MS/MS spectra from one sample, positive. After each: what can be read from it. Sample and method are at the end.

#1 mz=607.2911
109.0685	8
122.0440	2	C3H8NO4+
123.0494	3
125.0646	3
137.0685	5
145.0722	5	C4H9N4O2+
151.0487	3
157.0716	3	C5H9N4O2+
159.0874	4	C5H11N4O2+
161.0694	5
163.0850	8
199.0910	5
211.0941	3
261.1673	3
311.2445	4
411.3554	3
439.3528	4
447.2117	4
460.2227	3	C27H30N3O4+
461.2234	6	C31H29N2O2+
462.2331	3
487.2439	3
505.2137	3	C32H29N2O4+
547.2715	50	C34H35N4O3+ loss of C2H4O2
548.2723	14
549.2692	5
591.4773	14
607.2908	100	precursor
Ion formula probably C36H39N4O5+. A better scan would help confirm this. Confidence 0.76. Retention 4.8 min.

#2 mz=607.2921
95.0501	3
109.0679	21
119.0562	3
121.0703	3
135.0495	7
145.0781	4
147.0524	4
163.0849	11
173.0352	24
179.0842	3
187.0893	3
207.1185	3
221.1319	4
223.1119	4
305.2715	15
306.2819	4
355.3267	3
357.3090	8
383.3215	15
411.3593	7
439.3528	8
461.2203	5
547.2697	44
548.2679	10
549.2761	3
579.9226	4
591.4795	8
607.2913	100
Ion formula probably C36H39N4O5+. Retention 4.9 min.

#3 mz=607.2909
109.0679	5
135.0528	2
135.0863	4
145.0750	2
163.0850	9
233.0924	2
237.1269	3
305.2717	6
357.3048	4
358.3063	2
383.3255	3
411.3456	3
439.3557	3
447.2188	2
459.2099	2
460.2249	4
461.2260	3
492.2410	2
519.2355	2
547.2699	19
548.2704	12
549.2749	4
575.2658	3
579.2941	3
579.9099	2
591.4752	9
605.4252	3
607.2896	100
Ion formula probably C36H39N4O5+. A better scan would help confirm this. Retention 4.9 min.

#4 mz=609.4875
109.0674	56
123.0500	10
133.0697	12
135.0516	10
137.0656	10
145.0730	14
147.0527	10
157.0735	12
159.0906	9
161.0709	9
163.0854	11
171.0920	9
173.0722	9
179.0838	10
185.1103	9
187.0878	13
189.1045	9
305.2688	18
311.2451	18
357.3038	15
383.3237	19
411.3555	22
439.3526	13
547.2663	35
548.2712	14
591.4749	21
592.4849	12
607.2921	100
Neutral losses: H2O to 591.4749. Fragments with one fitting formula: 171.0920 C11H11N2+. No confident formula. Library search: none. Retention 4.8 min.

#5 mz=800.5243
86.0590	10
146.9533	64
147.9587	4
164.9680	7
184.0497	60
185.0554	4
311.2440	6
439.2192	6
595.4720	19	C39H63O4+
596.4783	8
597.4817	4
617.4564	100	C41H61O4+
618.4583	45
619.4660	8
741.4484	37	C41H67NaO8P+ loss of C3H9N
742.4550	15	C41H68NaO8P+•
743.4524	5
800.5259	39	precursor
Ion formula probably C44H76NNaO8P+. Confidence 0.71. Retention 4.9 min.

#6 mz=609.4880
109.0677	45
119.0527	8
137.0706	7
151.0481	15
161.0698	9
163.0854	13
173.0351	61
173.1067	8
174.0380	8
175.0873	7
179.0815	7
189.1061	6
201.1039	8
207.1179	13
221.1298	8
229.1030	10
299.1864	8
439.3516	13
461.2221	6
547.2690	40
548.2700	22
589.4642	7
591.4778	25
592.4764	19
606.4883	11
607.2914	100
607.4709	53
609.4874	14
Ion formula probably C40H65O4+. Some main peaks are unassigned, so the spectrum may be mixed. Retention 5.0 min.

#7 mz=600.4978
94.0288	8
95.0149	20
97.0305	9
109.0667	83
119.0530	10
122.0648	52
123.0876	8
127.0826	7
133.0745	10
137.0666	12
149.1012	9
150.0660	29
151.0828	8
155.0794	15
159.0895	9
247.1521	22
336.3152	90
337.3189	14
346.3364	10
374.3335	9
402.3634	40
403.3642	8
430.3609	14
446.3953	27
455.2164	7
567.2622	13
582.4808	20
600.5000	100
Fragments with one fitting formula: 94.0288 C5H4NO+. No confident formula. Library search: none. Retention 4.4 min.

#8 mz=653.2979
451.2450	4
465.2254	16	C26H31N3O5+•
466.2206	5
479.2371	4
480.2449	16
481.2419	4
503.2396	8
535.2669	26	C30H37N3O6+•
536.2720	8
551.2652	4
552.2655	4
561.2606	5	C32H37N2O7+ loss of C5H4N2
566.2911	4	C36H40NO5+ loss of CHN3O2
579.2609	100	C34H35N4O5+ loss of C3H6O2
580.2635	39
581.2659	8
593.2779	9
594.2805	16
595.2895	9	C35H39N4O5+ loss of C2H2O2
608.2562	3
621.2715	17	C36H37N4O6+ loss of CH4O
622.2775	5
653.3000	61	precursor
C37H41N4O7+; most likely C37H40N4O7 as [M+H]+. No structure assigned. Confidence 0.77. Retention 4.4 min.
Candidates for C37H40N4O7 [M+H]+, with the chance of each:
- 0.13 C=Cc1c2[nH]c(c1C)C=C1N=C(C(=C(O)C(=O)OC)C3=NC(=CC4=NC(=C2)C(C)=C4CC)C(C)=C3C(=O)OC)C(CCC(=O)OC)C1C
- 0.87 none of these

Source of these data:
Species: Pseudo-nitzschia multistriata
Mass spectrometer: impact HD
Material: cells (endometabolome)
Study: Pseudo-nitzschia multistriata
